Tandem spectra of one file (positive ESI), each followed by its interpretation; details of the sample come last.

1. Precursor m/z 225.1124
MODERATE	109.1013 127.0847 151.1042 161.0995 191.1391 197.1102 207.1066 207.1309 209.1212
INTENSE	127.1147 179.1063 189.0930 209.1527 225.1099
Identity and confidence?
The ion is C12H17O4+. A better scan would help confirm this. It comes off at 3.0 min.

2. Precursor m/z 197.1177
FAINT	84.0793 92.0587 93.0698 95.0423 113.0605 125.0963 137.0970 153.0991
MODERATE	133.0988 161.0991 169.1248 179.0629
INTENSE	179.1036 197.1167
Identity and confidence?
Mass differences fit CO to 169.1248, C2H4O2 to 137.0970. Formula: undetermined. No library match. It comes off at 3.0 min.

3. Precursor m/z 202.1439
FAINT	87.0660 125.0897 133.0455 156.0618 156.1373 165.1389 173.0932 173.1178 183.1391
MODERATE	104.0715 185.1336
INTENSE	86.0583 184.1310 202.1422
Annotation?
Ion formula probably C10H20NO3+. It comes off at 3.0 min.

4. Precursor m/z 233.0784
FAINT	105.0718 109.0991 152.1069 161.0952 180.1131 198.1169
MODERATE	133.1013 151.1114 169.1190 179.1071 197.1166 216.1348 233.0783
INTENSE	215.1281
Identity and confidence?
Ion formula probably C11H14NaO4+. This ion alone may not settle the call. Some main peaks are unassigned, so the spectrum may be mixed. It comes off at 3.0 min.

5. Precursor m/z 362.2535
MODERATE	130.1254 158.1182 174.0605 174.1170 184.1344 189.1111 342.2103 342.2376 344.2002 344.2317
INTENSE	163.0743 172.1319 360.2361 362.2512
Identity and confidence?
Candidate ion formulas, none certain: C18H36NO6+ 0.46. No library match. It comes off at 3.1 min.

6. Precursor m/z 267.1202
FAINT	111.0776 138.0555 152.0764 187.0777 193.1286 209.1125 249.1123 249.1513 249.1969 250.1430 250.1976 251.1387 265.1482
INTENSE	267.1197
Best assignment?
Ion formula probably C12H20NaO5+. This ion alone may not settle the call. It comes off at 3.2 min.

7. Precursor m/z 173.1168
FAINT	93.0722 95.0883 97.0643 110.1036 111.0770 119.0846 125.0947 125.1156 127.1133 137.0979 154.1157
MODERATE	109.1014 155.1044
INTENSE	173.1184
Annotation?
Likely formula C9H16O3 ([M+H]+, ion C9H17O3+). A better scan would help confirm this. Estimated probability 0.89. It comes off at 3.2 min.
Fragment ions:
173.1184: precursor
137.0979: C9H13O+ loss of 2 H2O
127.1133: C8H15O+ loss of CH2O2
125.0947: C8H13O+ loss of CH4O2
119.0846: C9H11+ loss of 3 H2O
109.1014: C8H13+ loss of CH2O2 + H2O
97.0643: C6H9O+ loss of C3H8O2
Candidates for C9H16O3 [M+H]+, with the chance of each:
Hexacyclonate, O=C(O)CC1(CO)CCCCC1 0.08
4-hydroxy-3,5-dimethylcyclohexane-1-carboxylic acid, CC1CC(C(=O)O)CC(C)C1O 0.03
not listed 0.89

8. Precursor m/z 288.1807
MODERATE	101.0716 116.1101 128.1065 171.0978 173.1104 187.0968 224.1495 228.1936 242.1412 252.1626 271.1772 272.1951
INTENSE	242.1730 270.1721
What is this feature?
Ion formula probably C14H26NO5+. Estimated probability 0.57. It comes off at 3.4 min.
Fragment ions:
270.1721: C14H24NO4+ loss of H2O
242.1730: C13H24NO3+ loss of CH2O2
242.1412: C12H20NO4+ loss of C2H6O
224.1495: C9H22NO5+ loss of C5H4
187.0968: C9H15O4+ loss of C5H11NO
128.1065: C7H14NO+ loss of C7H12O4

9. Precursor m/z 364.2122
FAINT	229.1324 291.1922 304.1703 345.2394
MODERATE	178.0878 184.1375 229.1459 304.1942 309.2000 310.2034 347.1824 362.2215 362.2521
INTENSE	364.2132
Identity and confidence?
Ion formula probably C20H30NO5+. A better scan would help confirm this. It comes off at 3.5 min.

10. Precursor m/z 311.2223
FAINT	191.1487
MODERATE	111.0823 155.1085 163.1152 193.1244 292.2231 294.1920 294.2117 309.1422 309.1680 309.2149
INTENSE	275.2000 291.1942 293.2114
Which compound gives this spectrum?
Mass differences fit H2O to 293.2114, 2 H2O to 275.2000. Candidate ion formulas, none certain: C18H31O4+ 0.90. Under C18H31O4+: assigned ions: 293.2114 C18H29O3+, 275.2000 C18H27O2+, 193.1244 C12H17O2+, 155.1085 C9H15O2+, 111.0823 C7H11O+. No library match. It comes off at 3.5 min.

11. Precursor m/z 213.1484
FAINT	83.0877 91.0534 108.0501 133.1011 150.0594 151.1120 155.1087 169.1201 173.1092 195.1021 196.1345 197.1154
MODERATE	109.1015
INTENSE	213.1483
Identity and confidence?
Ion formula probably C12H21O3+. It comes off at 3.8 min.

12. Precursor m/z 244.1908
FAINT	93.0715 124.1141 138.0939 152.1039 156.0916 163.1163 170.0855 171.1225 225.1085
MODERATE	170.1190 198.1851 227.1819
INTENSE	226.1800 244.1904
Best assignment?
Ion formula probably C13H26NO3+. A better scan would help confirm this. Estimated probability 0.86. It comes off at 3.8 min.
Fragment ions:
244.1904: precursor
226.1800: C13H24NO2+ loss of H2O
198.1851: C12H24NO+ loss of CH2O2
170.1190: C9H16NO2+ loss of C4H10O

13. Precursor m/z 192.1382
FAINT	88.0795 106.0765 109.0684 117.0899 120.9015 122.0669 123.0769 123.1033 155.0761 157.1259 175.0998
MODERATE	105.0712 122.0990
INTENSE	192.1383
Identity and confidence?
The ion is C12H18NO+. A better scan would help confirm this. It comes off at 3.9 min.

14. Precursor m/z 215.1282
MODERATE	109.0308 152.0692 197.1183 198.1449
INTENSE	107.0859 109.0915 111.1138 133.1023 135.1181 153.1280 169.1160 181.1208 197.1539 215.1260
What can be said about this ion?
Ion formula probably C11H19O4+. A better scan would help confirm this. It comes off at 3.9 min.

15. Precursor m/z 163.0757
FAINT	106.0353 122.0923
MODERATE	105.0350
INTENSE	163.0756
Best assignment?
The ion is C10H11O2+. A better scan would help confirm this. Estimated probability 0.96. It comes off at 4.0 min.
Fragment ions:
163.0756: precursor
105.0350: C7H5O+ loss of C3H6O
Candidates, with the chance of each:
Allyl benzoate, C=CCOC(=O)c1ccccc1 as [M+H]+ 0.34
Benzoylacetone, CC(=O)CC(=O)c1ccccc1 as [M+H]+ 0.10
3-hydroxypropyl benzoate, O=C(OCCCO)c1ccccc1 as [M+H-H2O]+ 0.05
not listed 0.51

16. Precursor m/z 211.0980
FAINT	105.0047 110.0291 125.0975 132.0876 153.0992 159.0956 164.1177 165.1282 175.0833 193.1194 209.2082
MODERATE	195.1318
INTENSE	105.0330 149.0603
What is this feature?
Likely 2-(2-Hydroxyethoxy)ethyl benzoate, O=C(OCCOCCO)c1ccccc1 (C11H14O4, [M+H]+). Class: Benzene and substituted derivatives. A better scan would help confirm this. Estimated probability 0.75. It comes off at 4.0 min.
Fragment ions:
149.0603: C9H9O2+ loss of C2H6O2
125.0975: C8H13O+ loss of C3H2O3
105.0330: C7H5O+ benzoyl
Candidates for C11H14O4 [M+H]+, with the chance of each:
2-(2-Hydroxyethoxy)ethyl benzoate, O=C(OCCOCCO)c1ccccc1 0.75
not listed 0.25

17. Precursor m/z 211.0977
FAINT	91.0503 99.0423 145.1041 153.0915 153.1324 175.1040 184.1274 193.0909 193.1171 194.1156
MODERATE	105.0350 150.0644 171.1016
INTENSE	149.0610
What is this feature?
Likely 2-(2-Hydroxyethoxy)ethyl benzoate, O=C(OCCOCCO)c1ccccc1 (C11H14O4, [M+H]+). Class: Benzene and substituted derivatives. A better scan would help confirm this. Estimated probability 0.75. It comes off at 4.0 min.
Fragment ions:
153.0915: C9H13O2+ loss of C2H2O2
149.0610: C9H9O2+ loss of C2H6O2
105.0350: C7H5O+ benzoyl
99.0423: C5H7O2+ loss of C6H8O2
Candidates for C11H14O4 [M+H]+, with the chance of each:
2-(2-Hydroxyethoxy)ethyl benzoate, O=C(OCCOCCO)c1ccccc1 0.75
not listed 0.25

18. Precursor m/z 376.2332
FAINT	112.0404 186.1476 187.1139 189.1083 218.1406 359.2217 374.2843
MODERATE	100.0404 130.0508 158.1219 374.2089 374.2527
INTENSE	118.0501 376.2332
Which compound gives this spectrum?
By mass alone: 112.0404 C5H6NO2+, 100.0404 C4H6NO2+. Formula: undetermined. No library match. It comes off at 4.1 min.

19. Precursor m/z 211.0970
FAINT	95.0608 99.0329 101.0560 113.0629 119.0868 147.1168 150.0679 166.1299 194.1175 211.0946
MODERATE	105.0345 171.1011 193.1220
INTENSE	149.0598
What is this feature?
Likely formula C11H14O4 ([M+H]+, ion C11H15O4+). A better scan would help confirm this. Estimated probability 0.77. It comes off at 4.1 min.
Fragment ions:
211.0946: precursor
149.0598: C9H9O2+ loss of C2H6O2
119.0868: C9H11+ loss of C2H4O4
105.0345: C7H5O+ loss of C4H10O3
Candidates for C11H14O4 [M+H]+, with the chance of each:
2-(2-Hydroxyethoxy)ethyl benzoate, O=C(OCCOCCO)c1ccccc1 0.30
not listed 0.70

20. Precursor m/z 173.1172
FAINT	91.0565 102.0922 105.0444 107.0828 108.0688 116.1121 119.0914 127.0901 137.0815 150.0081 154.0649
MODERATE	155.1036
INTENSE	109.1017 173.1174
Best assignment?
Ion formula probably C9H17O3+. It comes off at 4.2 min.

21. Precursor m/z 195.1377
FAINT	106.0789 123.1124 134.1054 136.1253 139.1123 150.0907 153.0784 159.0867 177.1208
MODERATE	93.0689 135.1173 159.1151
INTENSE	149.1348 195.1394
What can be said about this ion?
Ion formula probably C12H19O2+. It comes off at 4.2 min.

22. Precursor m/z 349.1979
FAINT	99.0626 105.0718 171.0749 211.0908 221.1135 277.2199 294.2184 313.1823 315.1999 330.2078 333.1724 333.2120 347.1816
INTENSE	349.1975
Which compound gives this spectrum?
Ion formula probably C18H30NaO5+. This ion alone may not settle the call. It comes off at 4.4 min.

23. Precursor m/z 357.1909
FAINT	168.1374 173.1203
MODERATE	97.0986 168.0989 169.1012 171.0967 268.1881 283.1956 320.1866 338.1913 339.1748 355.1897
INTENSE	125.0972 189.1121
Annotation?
Candidate ion formulas, none certain: C19H25N4O3+ 0.09. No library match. It comes off at 4.4 min.

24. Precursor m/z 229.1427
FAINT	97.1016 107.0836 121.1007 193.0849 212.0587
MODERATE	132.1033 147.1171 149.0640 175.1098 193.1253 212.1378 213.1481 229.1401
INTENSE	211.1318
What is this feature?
Likely formula C12H20O4 ([M+H]+, ion C12H21O4+). It comes off at 4.4 min.

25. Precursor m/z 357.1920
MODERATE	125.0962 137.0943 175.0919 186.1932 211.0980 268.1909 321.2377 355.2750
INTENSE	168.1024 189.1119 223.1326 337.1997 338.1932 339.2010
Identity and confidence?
Formula: undetermined. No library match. It comes off at 4.4 min.

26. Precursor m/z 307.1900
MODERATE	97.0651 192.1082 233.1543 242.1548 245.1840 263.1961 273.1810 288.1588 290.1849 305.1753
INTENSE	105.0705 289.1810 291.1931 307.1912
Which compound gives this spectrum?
Ion formula probably C18H27O4+. It comes off at 4.5 min.

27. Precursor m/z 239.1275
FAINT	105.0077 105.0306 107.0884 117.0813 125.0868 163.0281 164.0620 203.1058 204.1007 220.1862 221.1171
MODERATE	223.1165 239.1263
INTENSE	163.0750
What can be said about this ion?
Likely formula C13H18O4 ([M+H]+, ion C13H19O4+). Estimated probability 0.86. It comes off at 4.5 min.
Fragment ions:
239.1263: precursor
163.0750: C10H11O2+ loss of C3H8O2

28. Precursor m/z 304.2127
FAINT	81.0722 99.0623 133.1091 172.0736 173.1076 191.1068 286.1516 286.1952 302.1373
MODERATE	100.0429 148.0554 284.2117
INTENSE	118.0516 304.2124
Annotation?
Candidate ion formulas, none certain: C15H30NO5+ 0.10. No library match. It comes off at 4.6 min.

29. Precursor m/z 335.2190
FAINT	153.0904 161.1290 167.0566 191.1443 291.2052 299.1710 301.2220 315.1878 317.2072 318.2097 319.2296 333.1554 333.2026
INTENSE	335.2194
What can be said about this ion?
The ion is C18H32NaO4+. This ion alone may not settle the call. It comes off at 4.6 min.

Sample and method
Species: Homo sapiens
MS platform: maXis
Treatment: decomposition of donor body outdoors
Extract: 80% methanol
Material: skin swab
Clinical group: deceased
Method: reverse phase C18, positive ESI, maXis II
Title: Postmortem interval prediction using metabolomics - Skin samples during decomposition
